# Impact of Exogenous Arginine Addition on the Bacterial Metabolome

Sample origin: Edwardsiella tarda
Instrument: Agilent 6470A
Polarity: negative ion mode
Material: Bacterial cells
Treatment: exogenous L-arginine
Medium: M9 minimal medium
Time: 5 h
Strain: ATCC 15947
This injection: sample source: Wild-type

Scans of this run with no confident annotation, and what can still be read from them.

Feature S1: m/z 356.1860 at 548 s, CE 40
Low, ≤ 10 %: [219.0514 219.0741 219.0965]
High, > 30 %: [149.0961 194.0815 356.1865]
Tentative composition C21H26NO4-.

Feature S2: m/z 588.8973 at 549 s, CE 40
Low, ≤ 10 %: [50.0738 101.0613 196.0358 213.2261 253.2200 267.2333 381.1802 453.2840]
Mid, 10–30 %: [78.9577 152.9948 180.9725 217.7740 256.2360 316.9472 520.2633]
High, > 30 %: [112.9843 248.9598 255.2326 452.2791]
Likely salt cluster ion: C9H5O14F6Na6-.

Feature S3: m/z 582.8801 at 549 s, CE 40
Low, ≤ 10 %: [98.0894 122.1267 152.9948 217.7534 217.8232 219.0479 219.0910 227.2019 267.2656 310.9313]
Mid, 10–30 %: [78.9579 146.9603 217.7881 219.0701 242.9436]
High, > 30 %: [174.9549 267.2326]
Reads as inorganic or metal-containing ion. The spectrum may be mixed.

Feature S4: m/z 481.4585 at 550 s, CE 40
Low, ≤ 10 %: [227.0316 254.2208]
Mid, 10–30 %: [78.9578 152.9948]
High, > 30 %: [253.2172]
Formula candidates: C31H61O3-, score 0.52. If right, neutral C31H62O3, [M-H]-. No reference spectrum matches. The spectrum may be mixed.

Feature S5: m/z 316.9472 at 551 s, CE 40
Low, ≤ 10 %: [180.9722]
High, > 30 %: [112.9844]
Likely salt cluster ion: C5HO6F6Na2-.

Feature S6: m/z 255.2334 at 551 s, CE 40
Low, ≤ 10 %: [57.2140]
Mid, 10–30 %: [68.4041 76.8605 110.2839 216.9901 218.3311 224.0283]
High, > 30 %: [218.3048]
Ion formula C16H31O2-; adduct and structure open. May be an in-source fragment. Some main peaks are unassigned, so the spectrum may be mixed.

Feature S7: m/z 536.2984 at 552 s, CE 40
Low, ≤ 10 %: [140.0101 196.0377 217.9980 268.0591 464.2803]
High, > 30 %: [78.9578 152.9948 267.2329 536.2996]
Probably LPS 19:1, C25H48NO9P, as [M-H]-.

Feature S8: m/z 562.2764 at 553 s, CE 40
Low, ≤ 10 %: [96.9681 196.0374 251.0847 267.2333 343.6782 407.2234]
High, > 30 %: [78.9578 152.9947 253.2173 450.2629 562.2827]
Formula candidates: C26H45NO10P-, score 0.55. If right, neutral C26H46NO10P, [M-H]-. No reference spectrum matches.

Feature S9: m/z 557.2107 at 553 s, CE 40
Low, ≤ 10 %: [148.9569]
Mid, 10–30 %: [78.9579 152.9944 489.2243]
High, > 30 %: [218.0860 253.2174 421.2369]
Formula candidates: C26H38O11P-, score 0.24; C26H39O9P2-, score 0.09. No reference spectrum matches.

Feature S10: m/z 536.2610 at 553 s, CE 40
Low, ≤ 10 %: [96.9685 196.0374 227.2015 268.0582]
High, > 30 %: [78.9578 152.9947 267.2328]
Probably PS 18:1, C24H44NO10P, as [M-H]-. The spectrum may be mixed.

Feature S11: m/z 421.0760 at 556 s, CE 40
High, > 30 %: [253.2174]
Reads as multiply charged ion. This ion alone may not settle the call. The spectrum may be mixed.

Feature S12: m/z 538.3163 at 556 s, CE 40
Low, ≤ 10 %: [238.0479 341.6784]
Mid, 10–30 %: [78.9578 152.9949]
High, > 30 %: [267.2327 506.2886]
Losses from the precursor: CH4O to 506.2886. Tentative composition C25H49NO9P-. This ion alone may not settle the call.

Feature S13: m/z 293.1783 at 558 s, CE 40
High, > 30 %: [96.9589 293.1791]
Tentatively Myristyl sulfate, CCCCCCCCCCCCCCOS(=O)(=O)O or a related isomer (C14H30O4S, [M-H]-). Class: Organic sulfuric acids and derivatives.
Candidates for C14H30O4S [M-H]-, with the chance of each: 0.58 Myristyl sulfate, CCCCCCCCCCCCCCOS(=O)(=O)O; 0.23 sodium-tetradecyl-sulfate, CCCCC(CC)CCC(CC(C)C)OS(=O)(=O)O; 0.19 something else

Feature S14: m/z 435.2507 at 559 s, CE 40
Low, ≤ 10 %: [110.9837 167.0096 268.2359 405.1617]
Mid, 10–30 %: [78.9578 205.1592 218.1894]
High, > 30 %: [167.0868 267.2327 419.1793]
Ion C21H40O7P-, likely [M-H]- of C21H41O7P; structure open. Class: Glycerophospholipids. The spectrum may be mixed.
Candidates for C21H41O7P [M-H]-, with the chance of each: 0.14 CCCCCCCC=CCCCCCCCC(=O)OCC(O)COP(=O)(O)OC (in silico); 0.86 something else

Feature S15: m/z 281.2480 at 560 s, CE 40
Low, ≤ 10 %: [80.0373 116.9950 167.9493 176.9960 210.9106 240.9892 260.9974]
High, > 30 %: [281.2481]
Tentative composition C18H33O2-. A better scan would help confirm this.

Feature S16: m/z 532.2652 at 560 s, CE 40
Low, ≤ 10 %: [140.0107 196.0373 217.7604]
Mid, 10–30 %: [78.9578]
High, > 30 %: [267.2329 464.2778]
Tentative composition C25H43NO9P-. This ion alone may not settle the call.
